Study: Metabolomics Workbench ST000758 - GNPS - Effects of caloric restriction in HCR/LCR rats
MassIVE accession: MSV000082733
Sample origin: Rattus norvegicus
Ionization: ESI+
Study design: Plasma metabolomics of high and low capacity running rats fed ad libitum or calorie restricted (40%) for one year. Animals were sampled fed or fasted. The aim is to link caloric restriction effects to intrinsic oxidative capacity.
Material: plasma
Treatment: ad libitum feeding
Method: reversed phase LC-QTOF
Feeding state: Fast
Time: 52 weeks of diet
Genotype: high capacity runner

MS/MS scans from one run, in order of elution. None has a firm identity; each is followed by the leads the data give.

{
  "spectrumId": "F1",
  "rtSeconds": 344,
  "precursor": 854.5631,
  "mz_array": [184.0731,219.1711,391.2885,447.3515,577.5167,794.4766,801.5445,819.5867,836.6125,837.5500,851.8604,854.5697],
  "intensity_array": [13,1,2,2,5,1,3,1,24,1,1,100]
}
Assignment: Ion formula probably C50H81NO8P+.

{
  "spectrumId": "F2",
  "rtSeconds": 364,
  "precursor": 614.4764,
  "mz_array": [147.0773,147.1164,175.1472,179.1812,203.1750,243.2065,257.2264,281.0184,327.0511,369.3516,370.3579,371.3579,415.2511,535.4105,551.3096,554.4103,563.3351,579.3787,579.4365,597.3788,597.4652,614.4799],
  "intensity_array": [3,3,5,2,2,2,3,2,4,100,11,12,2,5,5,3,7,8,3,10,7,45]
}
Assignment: Likely formula C38H60O5 ([M+NH4]+, ion C38H64NO5+). This scan alone may not settle the call.
Peak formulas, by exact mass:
- 369.3516 = C27H45+
- 614.4799 = C38H64NO5+ precursor

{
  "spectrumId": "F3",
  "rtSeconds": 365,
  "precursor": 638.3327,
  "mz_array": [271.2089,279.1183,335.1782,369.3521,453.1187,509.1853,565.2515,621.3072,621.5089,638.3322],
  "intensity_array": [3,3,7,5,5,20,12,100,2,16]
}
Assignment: Ion formula probably C33H54NO7P2+.

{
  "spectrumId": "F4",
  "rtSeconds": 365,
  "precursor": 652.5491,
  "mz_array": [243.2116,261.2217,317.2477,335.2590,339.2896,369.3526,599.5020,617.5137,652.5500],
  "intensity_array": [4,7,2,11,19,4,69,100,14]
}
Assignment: Ion formula probably C39H74NO6+.
Peak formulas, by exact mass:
- 261.2217 = C18H29O+
- 335.2590 = C21H35O3+
- 339.2896 = C21H39O3+
- 599.5020 = C39H67O4+
- 617.5137 = C39H69O5+
- 652.5500 = C39H74NO6+ precursor

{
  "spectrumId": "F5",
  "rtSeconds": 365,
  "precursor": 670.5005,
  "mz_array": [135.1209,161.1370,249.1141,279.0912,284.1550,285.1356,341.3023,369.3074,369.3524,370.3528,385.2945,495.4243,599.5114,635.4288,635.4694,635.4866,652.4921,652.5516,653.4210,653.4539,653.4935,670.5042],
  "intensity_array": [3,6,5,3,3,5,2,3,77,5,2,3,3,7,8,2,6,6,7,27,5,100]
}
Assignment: Ion formula probably C41H68NO6+. This scan alone may not settle the call.
Peak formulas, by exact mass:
- 369.3524 = C27H45+
- 635.4694 = C41H63O5+
- 652.4921 = C41H66NO5+
- 670.5042 = C41H68NO6+ precursor

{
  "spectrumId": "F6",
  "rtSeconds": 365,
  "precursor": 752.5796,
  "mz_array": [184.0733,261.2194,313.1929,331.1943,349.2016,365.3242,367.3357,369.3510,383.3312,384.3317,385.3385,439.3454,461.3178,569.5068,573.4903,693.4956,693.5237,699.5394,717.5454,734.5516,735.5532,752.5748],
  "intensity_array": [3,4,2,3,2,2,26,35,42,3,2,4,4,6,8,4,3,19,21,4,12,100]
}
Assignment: Neutral losses: NH3 to 735.5532, H2O + NH3 to 717.5454. Formula: undetermined. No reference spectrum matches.

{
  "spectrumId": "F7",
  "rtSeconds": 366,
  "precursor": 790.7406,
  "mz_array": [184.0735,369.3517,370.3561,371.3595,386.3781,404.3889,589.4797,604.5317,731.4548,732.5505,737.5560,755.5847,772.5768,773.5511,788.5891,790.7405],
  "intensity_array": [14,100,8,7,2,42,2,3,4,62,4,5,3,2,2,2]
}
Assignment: Ion formula probably C54H96NO2+.
Peak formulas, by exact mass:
- 369.3517 = C27H45+
- 404.3889 = C27H50NO+
- 790.7405 = C54H96NO2+ precursor

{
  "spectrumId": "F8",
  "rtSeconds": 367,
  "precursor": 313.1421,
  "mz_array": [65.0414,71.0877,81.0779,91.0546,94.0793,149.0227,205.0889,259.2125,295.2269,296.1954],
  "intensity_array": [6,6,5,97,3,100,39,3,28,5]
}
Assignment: [M+H]+ of C19H20O4; probably Benzyl butyl phthalate, CCCCOC(=O)c1ccccc1C(=O)OCc1ccccc1 or a near isomer. This scan alone may not settle the call.
Peak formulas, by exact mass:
- 91.0546 = C7H7+
- 149.0227 = C8H5O3+
Ranked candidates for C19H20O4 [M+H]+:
- 77% Benzyl butyl phthalate, CCCCOC(=O)c1ccccc1C(=O)OCc1ccccc1
- 23% none of these

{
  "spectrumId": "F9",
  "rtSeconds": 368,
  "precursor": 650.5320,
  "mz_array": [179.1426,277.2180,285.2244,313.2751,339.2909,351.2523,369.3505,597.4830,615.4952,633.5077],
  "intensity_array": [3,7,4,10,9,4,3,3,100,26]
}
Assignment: Neutral losses: NH3 to 633.5077, H2O + NH3 to 615.4952. Candidate ion formulas, none certain: C34H72N3O8+ (score 0.47, explains 79%). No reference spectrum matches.

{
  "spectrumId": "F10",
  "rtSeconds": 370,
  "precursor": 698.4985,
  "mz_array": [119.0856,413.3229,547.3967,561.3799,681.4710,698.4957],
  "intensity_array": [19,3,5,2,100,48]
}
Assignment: Ion formula probably C42H68NO7+.
Peak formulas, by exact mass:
- 119.0856 = C9H11+
- 681.4710 = C42H65O7+
- 698.4957 = C42H68NO7+ precursor
Ranked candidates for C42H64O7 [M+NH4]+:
- 14% CCCCCCCCCCCCCCCCCC(=O)OCC(O)C1OC(c2ccc(C)c(C)c2)OC2COC(c3ccc(C)c(C)c3)OC21
- 86% none of these

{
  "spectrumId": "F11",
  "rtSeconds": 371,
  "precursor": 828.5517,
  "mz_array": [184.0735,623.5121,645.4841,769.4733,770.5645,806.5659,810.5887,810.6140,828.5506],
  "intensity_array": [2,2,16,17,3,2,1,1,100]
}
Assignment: The ion is C46H80NNaO8P+.

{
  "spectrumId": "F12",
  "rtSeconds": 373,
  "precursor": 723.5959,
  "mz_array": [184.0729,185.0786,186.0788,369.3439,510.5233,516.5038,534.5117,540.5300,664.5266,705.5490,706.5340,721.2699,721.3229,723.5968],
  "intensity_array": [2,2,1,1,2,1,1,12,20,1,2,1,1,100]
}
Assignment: Ion formula probably C45H79N4OS+. This scan alone may not settle the call.
Peak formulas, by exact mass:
- 540.5300 = C33H70N3S+
- 664.5266 = C42H70N3OS+
- 723.5968 = C45H79N4OS+ precursor

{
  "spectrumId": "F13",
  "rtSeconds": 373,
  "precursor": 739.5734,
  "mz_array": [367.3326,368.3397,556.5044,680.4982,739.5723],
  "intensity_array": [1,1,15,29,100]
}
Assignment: Likely formula C40H81N2O6P ([M+Na]+, ion C40H81N2NaO6P+).
Peak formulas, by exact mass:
- 680.4982 = C37H72NNaO6P+
- 739.5723 = C40H81N2NaO6P+ precursor

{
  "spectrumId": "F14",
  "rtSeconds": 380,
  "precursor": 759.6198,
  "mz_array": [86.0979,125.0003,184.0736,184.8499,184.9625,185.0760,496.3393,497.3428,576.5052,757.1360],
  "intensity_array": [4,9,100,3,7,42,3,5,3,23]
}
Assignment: Tentatively the lipid SM 37:3;O2 (C42H81N2O6P, [M+NH4]+). The selected precursor is its M+1 isotope peak.

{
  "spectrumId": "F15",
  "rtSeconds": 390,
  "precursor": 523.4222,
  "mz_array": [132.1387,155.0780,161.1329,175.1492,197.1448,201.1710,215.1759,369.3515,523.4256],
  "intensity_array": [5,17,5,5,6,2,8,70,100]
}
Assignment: Low-mass fragments fit 161.1329 C12H17+, 132.1387 C7H18NO+. Formula: undetermined. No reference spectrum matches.

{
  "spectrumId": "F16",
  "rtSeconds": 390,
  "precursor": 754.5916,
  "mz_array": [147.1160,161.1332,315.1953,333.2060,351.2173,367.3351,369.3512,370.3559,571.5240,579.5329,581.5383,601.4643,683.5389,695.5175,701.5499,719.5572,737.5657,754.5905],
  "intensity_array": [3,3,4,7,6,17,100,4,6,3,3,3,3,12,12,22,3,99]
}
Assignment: Neutral losses: H2O + NH3 to 719.5572, C3H9N to 695.5175. Formula: undetermined. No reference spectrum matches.

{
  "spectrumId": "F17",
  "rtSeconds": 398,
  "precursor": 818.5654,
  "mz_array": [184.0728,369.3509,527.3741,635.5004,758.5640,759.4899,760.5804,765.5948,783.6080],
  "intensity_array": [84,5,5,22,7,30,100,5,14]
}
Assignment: Ion formula probably C45H82NNaO8P+.

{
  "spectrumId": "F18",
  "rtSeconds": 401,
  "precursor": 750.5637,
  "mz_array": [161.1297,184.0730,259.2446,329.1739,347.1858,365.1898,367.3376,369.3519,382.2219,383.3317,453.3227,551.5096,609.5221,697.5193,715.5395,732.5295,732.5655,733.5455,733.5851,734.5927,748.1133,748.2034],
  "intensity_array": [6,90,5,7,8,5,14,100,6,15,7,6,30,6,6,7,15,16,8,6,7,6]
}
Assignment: Candidate ion formulas, none certain: C40H81NO9P+ (score 0.60, explains 69%); C47H76NO6+ (score 0.10, explains 71%). If right, neutral C40H80NO9P, [M+H]+. Assuming C40H81NO9P+: fragments: 697.5193 C40H74O7P+, 609.5221 C34H74O6P+, 383.3317 C27H43O+, 382.2219 C20H32NO6+, 369.3519 C27H45+, 367.3376 C27H43+, 347.1858 C20H27O5+, 184.0730 C5H15NO4P+. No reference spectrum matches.

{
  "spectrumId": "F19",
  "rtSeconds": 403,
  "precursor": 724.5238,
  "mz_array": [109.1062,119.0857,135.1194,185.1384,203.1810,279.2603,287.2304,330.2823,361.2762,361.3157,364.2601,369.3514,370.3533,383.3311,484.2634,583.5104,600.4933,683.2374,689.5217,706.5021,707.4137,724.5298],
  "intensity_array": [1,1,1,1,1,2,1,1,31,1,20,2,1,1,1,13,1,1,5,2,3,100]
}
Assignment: Tentatively the lipid PE O-36:5 (C41H74NO7P, [M+H]+).
Peak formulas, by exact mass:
- 361.2762 = C23H37O3+
- 364.2601 = C18H39NO4P+
- 369.3514 = C27H45+
- 583.5104 = C39H67O3+
- 724.5298 = C41H75NO7P+ precursor

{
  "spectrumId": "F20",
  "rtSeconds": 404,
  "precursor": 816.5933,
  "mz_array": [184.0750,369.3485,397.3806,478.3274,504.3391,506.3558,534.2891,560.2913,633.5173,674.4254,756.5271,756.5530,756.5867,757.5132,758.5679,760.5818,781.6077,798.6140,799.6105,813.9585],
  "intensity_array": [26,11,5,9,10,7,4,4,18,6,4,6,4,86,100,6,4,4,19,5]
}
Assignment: Ion formula probably C48H83NO7P+. This scan alone may not settle the call.

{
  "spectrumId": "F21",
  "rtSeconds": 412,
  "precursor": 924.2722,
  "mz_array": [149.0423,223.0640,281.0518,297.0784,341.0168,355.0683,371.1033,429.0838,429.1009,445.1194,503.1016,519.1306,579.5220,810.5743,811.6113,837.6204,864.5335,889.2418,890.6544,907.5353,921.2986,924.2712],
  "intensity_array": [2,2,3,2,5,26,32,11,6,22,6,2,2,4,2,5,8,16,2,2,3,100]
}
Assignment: Reads as siloxane background ion.

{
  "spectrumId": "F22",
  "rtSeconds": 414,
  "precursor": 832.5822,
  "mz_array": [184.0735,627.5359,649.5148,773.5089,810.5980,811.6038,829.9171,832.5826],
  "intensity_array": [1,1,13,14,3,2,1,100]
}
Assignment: Likely formula C46H84NO8P ([M+Na]+, ion C46H84NNaO8P+).
Peak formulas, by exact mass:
- 773.5089 = C43H75NaO8P+
- 832.5826 = C46H84NNaO8P+ precursor
